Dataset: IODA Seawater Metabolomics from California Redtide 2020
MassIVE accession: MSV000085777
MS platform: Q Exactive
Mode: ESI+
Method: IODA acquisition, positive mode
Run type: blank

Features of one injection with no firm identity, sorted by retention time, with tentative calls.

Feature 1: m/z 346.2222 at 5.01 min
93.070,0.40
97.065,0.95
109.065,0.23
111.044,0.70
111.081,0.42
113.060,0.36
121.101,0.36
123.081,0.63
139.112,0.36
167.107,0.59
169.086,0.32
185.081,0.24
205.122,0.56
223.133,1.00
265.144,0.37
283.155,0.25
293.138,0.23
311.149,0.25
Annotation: C17H32NO6+; most likely C17H28O6 as [M+NH4]+. No structure assigned. (p = 0.84).
Peak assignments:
93.070: C7H9+
97.065: C6H9O+
109.065: C7H9O+
111.044: C6H7O2+
111.081: C7H11O+
113.060: C6H9O2+
139.112: C9H15O+
167.107: C10H15O2+ loss of C7H17NO4
169.086: C9H13O3+ loss of C8H19NO3
185.081: C9H13O4+ loss of C8H19NO2
265.144: C15H21O4+ loss of C2H11NO2
283.155: C15H23O5+ loss of C2H9NO

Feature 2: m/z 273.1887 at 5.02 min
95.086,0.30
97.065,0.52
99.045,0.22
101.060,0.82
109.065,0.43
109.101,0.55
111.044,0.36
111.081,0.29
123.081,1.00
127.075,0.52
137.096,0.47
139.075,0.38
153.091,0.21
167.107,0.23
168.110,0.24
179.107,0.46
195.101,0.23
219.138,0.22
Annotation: Candidate ion formulas, none certain: C15H29O2S+ 0.53. Assuming C15H29O2S+: main product ions: 167.107 C10H15O2+, 153.091 C9H13O2+, 139.075 C8H11O2+, 127.075 C7H11O2+, 111.081 C7H11O+, 111.044 C6H7O2+, 109.101 C8H13+, 109.065 C7H9O+, 101.060 C5H9O2+, 99.045 C5H7O2+, 97.065 C6H9O+, 95.086 C7H11+.

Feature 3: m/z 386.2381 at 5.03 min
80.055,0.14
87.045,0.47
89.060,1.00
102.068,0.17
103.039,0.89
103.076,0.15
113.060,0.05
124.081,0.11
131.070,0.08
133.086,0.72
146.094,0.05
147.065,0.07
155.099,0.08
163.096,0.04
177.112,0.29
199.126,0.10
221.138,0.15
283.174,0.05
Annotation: C16H36NO9+; most likely C16H32O9 as [M+NH4]+. No structure assigned. (p = 0.78).
Peak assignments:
87.045: C4H7O2+
89.060: C4H9O2+
103.039: C4H7O3+
103.076: C5H11O2+
113.060: C6H9O2+
131.070: C6H11O3+
147.065: C6H11O4+
163.096: C7H15O4+
177.112: C8H17O4+
221.138: C10H21O5+ loss of C6H15NO4

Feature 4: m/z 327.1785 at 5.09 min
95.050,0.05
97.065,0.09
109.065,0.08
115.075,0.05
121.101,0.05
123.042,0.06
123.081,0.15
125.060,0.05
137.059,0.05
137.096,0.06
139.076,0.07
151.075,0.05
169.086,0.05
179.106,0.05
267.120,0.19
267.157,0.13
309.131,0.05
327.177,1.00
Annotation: Small ions: 109.065 C7H9O+, 97.065 C6H9O+, 95.050 C6H7O+.

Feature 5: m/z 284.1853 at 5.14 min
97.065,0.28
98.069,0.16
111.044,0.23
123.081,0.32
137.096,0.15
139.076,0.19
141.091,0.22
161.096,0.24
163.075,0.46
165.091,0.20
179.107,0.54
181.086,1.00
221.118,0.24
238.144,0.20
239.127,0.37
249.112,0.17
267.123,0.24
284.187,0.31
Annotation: Tentative composition C15H26NO4+. (p = 0.86).
Peak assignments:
97.065: C6H9O+ loss of C9H17NO3
111.044: C6H7O2+ loss of C9H19NO2
139.076: C8H11O2+ loss of C7H15NO2
141.091: C8H13O2+ loss of C7H13NO2
165.091: C10H13O2+ loss of C5H13NO2
179.107: C11H15O2+ loss of C4H11NO2
181.086: C10H13O3+ loss of C5H13NO
221.118: C13H17O3+ loss of C2H9NO
238.144: C13H20NO3+ loss of C2H6O
284.187: precursor

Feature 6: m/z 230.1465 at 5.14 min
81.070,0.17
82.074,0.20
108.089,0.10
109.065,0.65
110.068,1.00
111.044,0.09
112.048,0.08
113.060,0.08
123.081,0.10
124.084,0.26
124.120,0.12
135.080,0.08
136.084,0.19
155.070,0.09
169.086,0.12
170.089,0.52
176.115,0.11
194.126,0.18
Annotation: The ion is C12H21O4+. What was isolated is the M+1 isotope of that ion.

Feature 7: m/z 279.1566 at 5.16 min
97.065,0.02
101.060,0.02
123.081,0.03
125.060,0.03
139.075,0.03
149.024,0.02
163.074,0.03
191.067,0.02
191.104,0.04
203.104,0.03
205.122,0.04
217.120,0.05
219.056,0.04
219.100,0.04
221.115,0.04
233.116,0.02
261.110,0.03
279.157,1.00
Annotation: Tentative composition C14H24NaO4+. (p = 0.51).
Peak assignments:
97.065: C6H9O+ loss of C8H15NaO3
101.060: C5H9O2+ loss of C9H15NaO2
125.060: C7H9O2+ loss of C7H15NaO2
139.075: C8H11O2+ loss of C6H13NaO2
163.074: C8H12NaO2+ loss of C6H12O2
191.104: C10H16NaO2+ loss of C4H8O2
203.104: C11H16NaO2+ loss of C3H8O2
205.122: C13H17O2+ loss of CH7NaO2
217.120: C12H18NaO2+ loss of C2H6O2
219.100: C11H16NaO3+ loss of C3H8O
221.115: C11H18NaO3+ loss of C3H6O
233.116: C12H18NaO3+ loss of C2H6O
279.157: precursor

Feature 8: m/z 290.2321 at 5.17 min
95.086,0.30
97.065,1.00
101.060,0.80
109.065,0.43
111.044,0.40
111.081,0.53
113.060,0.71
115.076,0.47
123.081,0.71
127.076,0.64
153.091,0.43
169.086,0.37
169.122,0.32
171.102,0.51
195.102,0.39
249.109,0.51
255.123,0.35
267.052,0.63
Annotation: C15H32NO4+; most likely C15H28O4 as [M+NH4]+. No structure assigned. (p = 0.72).
Peak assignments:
95.086: C7H11+ loss of C8H21NO4
97.065: C6H9O+ loss of C9H23NO3
101.060: C5H9O2+ loss of C10H23NO2
109.065: C7H9O+ loss of C8H23NO3
111.044: C6H7O2+ loss of C9H25NO2
111.081: C7H11O+ loss of C8H21NO3
113.060: C6H9O2+ loss of C9H23NO2
115.076: C6H11O2+ loss of C9H21NO2
127.076: C7H11O2+ loss of C8H21NO2
153.091: C9H13O2+ loss of C6H19NO2

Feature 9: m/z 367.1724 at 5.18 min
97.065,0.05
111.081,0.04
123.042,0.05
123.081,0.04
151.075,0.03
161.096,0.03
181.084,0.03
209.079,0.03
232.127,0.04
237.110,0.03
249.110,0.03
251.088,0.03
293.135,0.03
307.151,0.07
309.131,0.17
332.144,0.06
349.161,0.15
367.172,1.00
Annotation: C17H28NaO7+; most likely C17H28O7 as [M+Na]+. No structure assigned. (p = 0.81).
Peak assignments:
97.065: C6H9O+
111.081: C7H11O+
123.042: C5H8NaO2+
161.096: C11H13O+
181.084: C8H14NaO3+ loss of C9H14O4
209.079: C9H14NaO4+ loss of C8H14O3
237.110: C11H18NaO4+ loss of C6H10O3
249.110: C12H18NaO4+ loss of C5H10O3
309.131: C14H22NaO6+ loss of C3H6O
367.172: precursor

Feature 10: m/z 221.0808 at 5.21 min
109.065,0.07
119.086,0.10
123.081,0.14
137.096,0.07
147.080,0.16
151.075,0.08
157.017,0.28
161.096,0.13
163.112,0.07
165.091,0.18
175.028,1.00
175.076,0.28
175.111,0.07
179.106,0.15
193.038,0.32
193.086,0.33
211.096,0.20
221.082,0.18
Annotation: The ion is C12H13O4+.

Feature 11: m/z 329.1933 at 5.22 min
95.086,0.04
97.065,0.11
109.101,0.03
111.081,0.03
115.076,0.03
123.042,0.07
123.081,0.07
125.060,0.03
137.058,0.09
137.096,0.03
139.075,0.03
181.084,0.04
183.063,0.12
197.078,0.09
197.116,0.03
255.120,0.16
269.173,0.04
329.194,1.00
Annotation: Tentative composition C15H30NaO6+. (p = 0.54).
Peak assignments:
95.086: C7H11+
97.065: C6H9O+
109.101: C8H13+
111.081: C7H11O+
115.076: C6H11O2+
123.042: C5H8NaO2+
125.060: C7H9O2+
137.058: C6H10NaO2+ loss of C9H20O4
181.084: C8H14NaO3+ loss of C7H16O3
183.063: C7H12NaO4+ loss of C8H18O2
197.078: C8H14NaO4+ loss of C7H16O2
197.116: C9H18NaO3+ loss of C6H12O3
255.120: C11H20NaO5+ loss of C4H10O
269.173: C13H26NaO4+ loss of C2H4O2
329.194: precursor

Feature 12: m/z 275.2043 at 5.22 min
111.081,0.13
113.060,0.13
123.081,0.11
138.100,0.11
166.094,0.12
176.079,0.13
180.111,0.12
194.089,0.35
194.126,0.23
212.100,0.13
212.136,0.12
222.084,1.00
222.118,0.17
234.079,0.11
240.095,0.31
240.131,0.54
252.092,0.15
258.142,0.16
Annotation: No annotation.

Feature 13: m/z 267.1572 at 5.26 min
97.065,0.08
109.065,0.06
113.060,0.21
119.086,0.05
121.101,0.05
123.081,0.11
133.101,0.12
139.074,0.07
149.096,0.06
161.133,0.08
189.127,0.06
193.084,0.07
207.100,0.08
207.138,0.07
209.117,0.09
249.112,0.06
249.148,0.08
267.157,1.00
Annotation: Losses from the precursor: H2O to 249.148, C2H4O2 to 207.138. Small ions: 161.133 C12H17+, 113.060 C6H9O2+, 97.065 C6H9O+.

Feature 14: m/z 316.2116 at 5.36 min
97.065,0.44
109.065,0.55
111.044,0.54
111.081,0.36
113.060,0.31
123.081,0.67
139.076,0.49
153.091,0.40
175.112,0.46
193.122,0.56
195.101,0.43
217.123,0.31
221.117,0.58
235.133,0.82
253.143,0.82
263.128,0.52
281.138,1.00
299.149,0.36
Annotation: C16H30NO5+; most likely C16H26O5 as [M+NH4]+. No structure assigned. (p = 0.77).
Peak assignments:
97.065: C6H9O+
109.065: C7H9O+
111.044: C6H7O2+
111.081: C7H11O+
113.060: C6H9O2+
139.076: C8H11O2+ loss of C8H19NO3
153.091: C9H13O2+ loss of C7H17NO3
217.123: C14H17O2+ loss of C2H13NO3
221.117: C13H17O3+ loss of C3H13NO2
235.133: C14H19O3+ loss of C2H11NO2
253.143: C14H21O4+ loss of C2H9NO

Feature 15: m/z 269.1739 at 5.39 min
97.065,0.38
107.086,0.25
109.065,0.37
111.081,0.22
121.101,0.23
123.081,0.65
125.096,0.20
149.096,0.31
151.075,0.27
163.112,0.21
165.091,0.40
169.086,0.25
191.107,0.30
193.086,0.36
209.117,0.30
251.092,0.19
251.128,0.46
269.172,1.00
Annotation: Small ions: 111.081 C7H11O+, 109.065 C7H9O+, 107.086 C8H11+, 97.065 C6H9O+.

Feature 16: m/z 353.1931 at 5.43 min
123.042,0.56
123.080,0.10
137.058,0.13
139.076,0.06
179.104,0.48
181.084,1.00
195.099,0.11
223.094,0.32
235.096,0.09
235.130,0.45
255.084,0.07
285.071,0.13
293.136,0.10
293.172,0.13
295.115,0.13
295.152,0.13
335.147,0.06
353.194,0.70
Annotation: C17H30NaO6+; most likely C17H30O6 as [M+Na]+. No structure assigned. (p = 0.86).
Peak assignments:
123.042: C5H8NaO2+
137.058: C6H10NaO2+
139.076: C8H11O2+
179.104: C9H16NaO2+ loss of C8H14O4
181.084: C8H14NaO3+ loss of C9H16O3
195.099: C9H16NaO3+ loss of C8H14O3
223.094: C10H16NaO4+ loss of C7H14O2
235.130: C12H20NaO3+ loss of C5H10O3
255.084: C10H16NaO6+ loss of C7H14
293.136: C14H22NaO5+ loss of C3H8O
293.172: C15H26NaO4+ loss of C2H4O2
295.115: C13H20NaO6+ loss of C4H10
295.152: C14H24NaO5+ loss of C3H6O
353.194: precursor

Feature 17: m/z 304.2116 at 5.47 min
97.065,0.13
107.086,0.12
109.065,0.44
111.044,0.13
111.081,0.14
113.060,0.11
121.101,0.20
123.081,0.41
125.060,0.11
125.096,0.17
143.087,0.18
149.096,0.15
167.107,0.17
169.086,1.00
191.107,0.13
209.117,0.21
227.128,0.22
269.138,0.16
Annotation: Candidate ion formulas, none certain: C15H30NO5+ 0.63. Assuming C15H30NO5+: assigned ions: 227.128 C12H19O4+, 209.117 C12H17O3+, 191.107 C12H15O2+, 167.107 C10H15O2+, 149.096 C10H13O+, 125.096 C8H13O+, 125.060 C7H9O2+, 113.060 C6H9O2+, 111.081 C7H11O+, 111.044 C6H7O2+, 109.065 C7H9O+, 107.086 C8H11+, 97.065 C6H9O+.

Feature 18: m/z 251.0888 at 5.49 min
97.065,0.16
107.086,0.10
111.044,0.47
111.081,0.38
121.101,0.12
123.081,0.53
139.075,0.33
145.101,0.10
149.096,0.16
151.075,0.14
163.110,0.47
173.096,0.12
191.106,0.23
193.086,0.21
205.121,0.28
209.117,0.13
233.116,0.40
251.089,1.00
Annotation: Tentative composition C11H16NaO5+. (p = 0.60).
Peak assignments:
97.065: C6H9O+ loss of C5H7NaO4
107.086: C8H11+ loss of C3H5NaO5
111.044: C6H7O2+ loss of C5H9NaO3
111.081: C7H11O+ loss of C4H5NaO4
139.075: C8H11O2+ loss of C3H5NaO3
149.096: C10H13O+ loss of CH3NaO4
151.075: C9H11O2+ loss of C2H5NaO3
163.110: C9H16NaO+ loss of C2O4
193.086: C11H13O3+ loss of H3NaO2
251.089: precursor

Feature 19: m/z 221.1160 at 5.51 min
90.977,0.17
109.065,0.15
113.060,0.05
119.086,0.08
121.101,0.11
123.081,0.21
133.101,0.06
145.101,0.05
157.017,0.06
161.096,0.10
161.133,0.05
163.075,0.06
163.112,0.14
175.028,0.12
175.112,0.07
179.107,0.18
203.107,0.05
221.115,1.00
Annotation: C11H18NaO3+; most likely C11H18O3 as [M+Na]+. No structure assigned. (p = 0.80).
Peak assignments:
109.065: C7H9O+ loss of C4H9NaO2
113.060: C6H9O2+ loss of C5H9NaO
119.086: C9H11+ loss of C2H7NaO3
145.101: C11H13+ loss of H5NaO3
161.096: C11H13O+ loss of H5NaO2
163.112: C11H15O+ loss of H3NaO2
179.107: C11H15O2+ loss of H3NaO
221.115: precursor

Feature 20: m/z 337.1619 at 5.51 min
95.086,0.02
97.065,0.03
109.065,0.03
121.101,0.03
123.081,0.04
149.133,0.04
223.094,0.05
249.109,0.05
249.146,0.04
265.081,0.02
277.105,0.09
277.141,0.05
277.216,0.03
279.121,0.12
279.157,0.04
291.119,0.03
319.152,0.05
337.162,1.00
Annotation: C16H26NaO6+; most likely C16H26O6 as [M+Na]+. No structure assigned. (p = 0.82).
Peak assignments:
95.086: C7H11+
97.065: C6H9O+
109.065: C7H9O+
149.133: C11H17+ loss of C5H9NaO6
223.094: C10H16NaO4+ loss of C6H10O2
249.146: C13H22NaO3+ loss of C3H4O3
277.105: C13H18NaO5+ loss of C3H8O
277.141: C14H22NaO4+ loss of C2H4O2
279.121: C13H20NaO5+ loss of C3H6O
279.157: C14H24NaO4+ loss of C2H2O2
319.152: C16H24NaO5+ loss of H2O
337.162: precursor

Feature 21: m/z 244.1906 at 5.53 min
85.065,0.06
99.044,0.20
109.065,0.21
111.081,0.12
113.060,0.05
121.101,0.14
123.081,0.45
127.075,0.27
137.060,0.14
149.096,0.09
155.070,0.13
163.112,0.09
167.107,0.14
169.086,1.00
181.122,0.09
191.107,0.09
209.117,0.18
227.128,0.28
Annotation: The ion is C13H26NO3+. Much of the strong signal is not assigned to this ion.

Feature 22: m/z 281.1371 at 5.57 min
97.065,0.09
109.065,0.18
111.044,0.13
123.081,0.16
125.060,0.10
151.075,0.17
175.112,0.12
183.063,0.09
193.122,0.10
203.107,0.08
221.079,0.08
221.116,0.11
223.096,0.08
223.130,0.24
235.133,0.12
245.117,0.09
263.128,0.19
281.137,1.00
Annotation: Losses from the precursor: H2O to 263.128, 2 H2O to 245.117, CH2O2 to 235.133, C2H4O2 to 221.116. Small ions: 125.060 C7H9O2+, 111.044 C6H7O2+, 109.065 C7H9O+, 97.065 C6H9O+.

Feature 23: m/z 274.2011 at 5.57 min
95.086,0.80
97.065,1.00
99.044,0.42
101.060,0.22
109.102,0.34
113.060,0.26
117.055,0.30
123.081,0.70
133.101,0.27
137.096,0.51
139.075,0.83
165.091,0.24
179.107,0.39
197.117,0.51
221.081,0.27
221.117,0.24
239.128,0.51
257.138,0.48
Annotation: C14H28NO4+; most likely C14H24O4 as [M+NH4]+. No structure assigned. (p = 0.88).
Peak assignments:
95.086: C7H11+ loss of C7H17NO4
97.065: C6H9O+ loss of C8H19NO3
99.044: C5H7O2+ loss of C9H21NO2
101.060: C5H9O2+ loss of C9H19NO2
109.102: C8H13+ loss of C6H15NO4
113.060: C6H9O2+ loss of C8H19NO2
117.055: C5H9O3+ loss of C9H19NO
139.075: C8H11O2+ loss of C6H17NO2
179.107: C11H15O2+ loss of C3H13NO2
197.117: C11H17O3+ loss of C3H11NO

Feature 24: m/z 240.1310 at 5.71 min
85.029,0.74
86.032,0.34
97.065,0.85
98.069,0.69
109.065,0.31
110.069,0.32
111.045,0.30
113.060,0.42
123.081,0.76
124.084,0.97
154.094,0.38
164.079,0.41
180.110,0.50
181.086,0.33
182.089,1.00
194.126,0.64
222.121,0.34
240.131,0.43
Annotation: The ion is C13H19O4+. What was isolated is the M+1 isotope of that ion.

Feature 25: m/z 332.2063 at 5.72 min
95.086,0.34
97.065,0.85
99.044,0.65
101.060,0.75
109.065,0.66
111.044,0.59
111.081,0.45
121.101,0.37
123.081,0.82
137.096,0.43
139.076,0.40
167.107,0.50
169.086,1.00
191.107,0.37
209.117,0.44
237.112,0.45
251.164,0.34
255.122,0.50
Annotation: Candidate ion formulas, none certain: C16H30NO6+ 0.85. Assuming C16H30NO6+: assigned ions: 251.164 C15H23O3+, 237.112 C13H17O4+, 169.086 C9H13O3+, 167.107 C10H15O2+, 139.076 C8H11O2+, 111.081 C7H11O+, 111.044 C6H7O2+, 109.065 C7H9O+, 101.060 C5H9O2+, 99.044 C5H7O2+, 97.065 C6H9O+, 95.086 C7H11+.
